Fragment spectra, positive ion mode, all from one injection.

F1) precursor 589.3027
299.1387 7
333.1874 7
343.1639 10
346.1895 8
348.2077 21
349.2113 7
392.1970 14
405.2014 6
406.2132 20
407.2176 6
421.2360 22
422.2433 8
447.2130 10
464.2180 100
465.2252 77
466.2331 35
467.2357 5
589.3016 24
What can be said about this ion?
C33H41N4O6+; most likely C33H40N4O6 as [M+H]+. No structure assigned. RT = 297 s.
Possible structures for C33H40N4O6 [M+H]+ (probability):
- 0.13 CC=C1C(=CC2=NC(=Cc3[nH]c(CC4NC(=O)C(CC)=C4C)c(C)c3CCC(=O)O)C(CCC(=O)O)=C2C)NC(=O)C1C (in silico)
- 0.87 none of these

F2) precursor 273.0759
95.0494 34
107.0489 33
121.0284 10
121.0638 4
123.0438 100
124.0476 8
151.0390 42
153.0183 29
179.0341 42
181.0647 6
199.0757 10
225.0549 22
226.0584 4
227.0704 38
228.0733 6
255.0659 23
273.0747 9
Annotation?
Tentatively BIDD:ER0071, O=C1c2c(O)cc(O)cc2OCC1c1ccc(O)cc1 (C15H12O5, [M+H]+). RT = 275 s.
Possible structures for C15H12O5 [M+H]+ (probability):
- 0.52 BIDD:ER0071, O=C1c2c(O)cc(O)cc2OCC1c1ccc(O)cc1
- 0.18 6-Hydroxydihydrodaidzein, O=C1c2cc(O)c(O)cc2OCC1c1ccc(O)cc1
- 0.05 8-Hydroxydihydrodaidzein, O=C1c2ccc(O)c(O)c2OCC1c1ccc(O)cc1
- 0.04 7,8-dihydroxy-3-(4-hydroxyphenyl)-3,4-dihydrochromen-2-one, O=C1Oc2c(ccc(O)c2O)CC1c1ccc(O)cc1
- 0.21 none of these

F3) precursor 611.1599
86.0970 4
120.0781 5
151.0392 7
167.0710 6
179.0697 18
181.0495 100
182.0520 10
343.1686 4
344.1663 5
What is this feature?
Main product ions: 343.1686 C24H23O2+, 181.0495 C9H9O4+, 179.0697 C10H11O3+, 167.0710 C9H11O3+, 151.0392 C8H7O3+. Best ion formula, uncertain: C27H31O16+. RT = 247 s

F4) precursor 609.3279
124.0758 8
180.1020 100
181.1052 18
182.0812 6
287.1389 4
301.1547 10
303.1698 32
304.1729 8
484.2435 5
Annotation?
Main product ions: 303.1698 C17H23N2O3+, 180.1020 C10H14NO2+. C33H45N4O7+; most likely C33H44N4O7 as [M+H]+. No structure assigned. RT = 288 s.
Possible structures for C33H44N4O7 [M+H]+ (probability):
- 0.30 CCC1=C(C)C(Cc2[nH]c(Cc3[nH]c(CC4NC(=O)C(C)=C4CCO)c(C)c3CCC(=O)O)c(CCC(=O)O)c2C)NC1=O
- 0.04 CC=C1C(=O)NC(Cc2[nH]c(Cc3[nH]c(=CC4NC(=O)C(C)C4CC)c(=CO)c3CCC(=O)O)c(CCC(=O)O)c2C)C1C
- 0.04 CCC1C(=O)NC(Cc2[nH]c(Cc3[nH]c(C=C4NC(=O)C(C)C4CC)c(C)c3CCC(=O)O)c(CCC(=O)O)c2C)C1=CO
- 0.62 none of these

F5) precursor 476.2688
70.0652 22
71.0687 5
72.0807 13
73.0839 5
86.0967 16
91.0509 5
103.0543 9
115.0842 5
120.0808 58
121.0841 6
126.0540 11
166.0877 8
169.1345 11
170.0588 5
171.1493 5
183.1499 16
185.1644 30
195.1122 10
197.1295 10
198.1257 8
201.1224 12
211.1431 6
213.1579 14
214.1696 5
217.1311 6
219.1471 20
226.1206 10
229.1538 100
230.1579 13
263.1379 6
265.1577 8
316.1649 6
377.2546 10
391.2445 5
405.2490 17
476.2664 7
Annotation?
By mass alone: 120.0808 C8H10N+, 86.0967 C5H12N+, 70.0652 C4H8N+. RT = 244 s

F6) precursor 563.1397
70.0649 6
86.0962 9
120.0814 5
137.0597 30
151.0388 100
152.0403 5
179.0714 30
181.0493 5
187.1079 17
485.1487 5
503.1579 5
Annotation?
By mass alone: 86.0962 C5H12N+, 70.0649 C4H8N+. RT = 248 s

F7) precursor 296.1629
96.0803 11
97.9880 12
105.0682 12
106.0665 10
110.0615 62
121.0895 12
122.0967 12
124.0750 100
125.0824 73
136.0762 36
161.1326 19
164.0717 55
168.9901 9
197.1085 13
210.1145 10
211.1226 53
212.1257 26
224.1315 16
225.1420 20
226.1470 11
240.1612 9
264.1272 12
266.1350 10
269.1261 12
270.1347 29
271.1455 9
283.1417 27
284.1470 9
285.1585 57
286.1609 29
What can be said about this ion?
By mass alone: 161.1326 C12H17+, 136.0762 C8H10NO+, 125.0824 C5H9N4+. RT = 266 s

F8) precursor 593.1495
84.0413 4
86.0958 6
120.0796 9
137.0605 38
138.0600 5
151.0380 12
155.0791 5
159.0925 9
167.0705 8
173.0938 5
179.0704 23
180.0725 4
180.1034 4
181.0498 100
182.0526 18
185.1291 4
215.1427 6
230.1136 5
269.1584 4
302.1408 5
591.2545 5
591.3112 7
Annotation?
Best ion formula, uncertain: C27H29O15+. Another ion of the same compound would help confirm this. RT = 246 s

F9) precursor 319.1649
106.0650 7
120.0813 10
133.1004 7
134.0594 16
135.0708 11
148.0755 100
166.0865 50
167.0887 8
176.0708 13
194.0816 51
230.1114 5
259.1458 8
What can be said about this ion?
Fragment formulas: 194.0816 C10H12NO3+, 166.0865 C9H12NO2+, 148.0755 C9H10NO+, 134.0594 C8H8NO+. C17H23N2O4+; most likely C17H22N2O4 as [M+H]+. No structure assigned. RT = 253 s

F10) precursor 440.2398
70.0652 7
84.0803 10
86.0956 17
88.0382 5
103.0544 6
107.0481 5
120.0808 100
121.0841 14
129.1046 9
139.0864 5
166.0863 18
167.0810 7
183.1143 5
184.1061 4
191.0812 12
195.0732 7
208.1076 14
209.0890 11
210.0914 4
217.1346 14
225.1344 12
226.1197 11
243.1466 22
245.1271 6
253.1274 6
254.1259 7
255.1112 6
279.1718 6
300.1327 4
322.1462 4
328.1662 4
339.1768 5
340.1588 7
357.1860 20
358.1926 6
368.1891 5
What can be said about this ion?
By mass alone: 120.0808 C8H10N+, 84.0803 C5H10N+, 70.0652 C4H8N+. RT = 244 s

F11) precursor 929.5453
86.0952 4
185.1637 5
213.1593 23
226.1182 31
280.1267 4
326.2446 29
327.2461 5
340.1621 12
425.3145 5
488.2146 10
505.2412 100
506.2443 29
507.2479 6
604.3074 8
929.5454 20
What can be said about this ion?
Assigned ions: 326.2446 C17H32N3O3+, 226.1182 C10H16N3O3+. C45H73N10O11+; most likely C45H72N10O11 as [M+H]+. No structure assigned. RT = 251 s

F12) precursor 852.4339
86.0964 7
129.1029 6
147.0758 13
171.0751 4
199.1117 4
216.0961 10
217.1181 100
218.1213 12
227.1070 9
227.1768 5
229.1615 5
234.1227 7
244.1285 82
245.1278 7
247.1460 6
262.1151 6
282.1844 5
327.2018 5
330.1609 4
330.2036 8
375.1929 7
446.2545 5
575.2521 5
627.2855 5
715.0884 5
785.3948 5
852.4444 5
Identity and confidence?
By mass alone: 147.0758 C5H11N2O3+, 86.0964 C5H12N+. RT = 255 s

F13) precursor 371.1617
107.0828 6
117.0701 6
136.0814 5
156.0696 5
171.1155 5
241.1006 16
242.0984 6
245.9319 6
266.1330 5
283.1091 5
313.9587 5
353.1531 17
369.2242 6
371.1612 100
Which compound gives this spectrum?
Best ion formula, uncertain: C20H23N2O5+. A better scan would help confirm this. RT = 248 s

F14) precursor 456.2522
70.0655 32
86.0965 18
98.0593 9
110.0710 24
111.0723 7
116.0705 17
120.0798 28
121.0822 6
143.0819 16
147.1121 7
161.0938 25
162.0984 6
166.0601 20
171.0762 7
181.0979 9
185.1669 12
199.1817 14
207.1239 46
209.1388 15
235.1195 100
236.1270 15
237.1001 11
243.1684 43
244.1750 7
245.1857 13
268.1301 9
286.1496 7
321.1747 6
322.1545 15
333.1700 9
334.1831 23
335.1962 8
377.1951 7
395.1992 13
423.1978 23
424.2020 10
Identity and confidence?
By mass alone: 110.0710 C5H8N3+, 86.0965 C5H12N+, 70.0655 C4H8N+. RT = 251 s

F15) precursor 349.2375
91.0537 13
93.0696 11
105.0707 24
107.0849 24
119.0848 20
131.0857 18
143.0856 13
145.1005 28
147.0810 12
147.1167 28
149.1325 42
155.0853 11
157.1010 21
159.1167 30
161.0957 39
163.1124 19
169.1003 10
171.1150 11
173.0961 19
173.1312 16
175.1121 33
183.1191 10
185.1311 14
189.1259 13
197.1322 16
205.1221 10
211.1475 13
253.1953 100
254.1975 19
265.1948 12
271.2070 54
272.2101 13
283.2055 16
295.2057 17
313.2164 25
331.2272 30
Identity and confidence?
C21H33O4+; most likely C21H32O4 as [M+H]+. No structure assigned. RT = 249 s.
Possible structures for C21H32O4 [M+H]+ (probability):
- 0.44 CC(=O)C1(O)CCC2C3CCC4CC(O)CCC4(C)C3C(=O)CC21C
- 0.30 Alfadolone, CC12CC(=O)C3C(CCC4CC(O)CCC43C)C1CCC2C(=O)CO
- 0.06 CC(=O)C1(O)CCC2C3CC(=O)C4CC(O)CCC4(C)C3CCC21C
- 0.20 none of these

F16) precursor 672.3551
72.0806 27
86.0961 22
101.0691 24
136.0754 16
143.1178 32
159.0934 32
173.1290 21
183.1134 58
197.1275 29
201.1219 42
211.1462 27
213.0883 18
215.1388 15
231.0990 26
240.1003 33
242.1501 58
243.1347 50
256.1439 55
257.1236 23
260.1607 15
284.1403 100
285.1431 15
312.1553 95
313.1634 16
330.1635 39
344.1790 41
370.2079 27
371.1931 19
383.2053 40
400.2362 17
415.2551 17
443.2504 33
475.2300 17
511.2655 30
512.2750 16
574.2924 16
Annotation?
By mass alone: 143.1178 C7H15N2O+, 86.0961 C5H12N+, 72.0806 C4H10N+. RT = 274 s

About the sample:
Organism: Acinonyx jubatus
MS platform: maXis
Preparation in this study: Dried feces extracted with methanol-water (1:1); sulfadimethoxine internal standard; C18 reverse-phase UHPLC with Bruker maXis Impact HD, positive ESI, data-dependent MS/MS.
Sample: treatment: original diet (Special Beef); health: healthy; method: C18 positive ESI maXis; material: feces
Project: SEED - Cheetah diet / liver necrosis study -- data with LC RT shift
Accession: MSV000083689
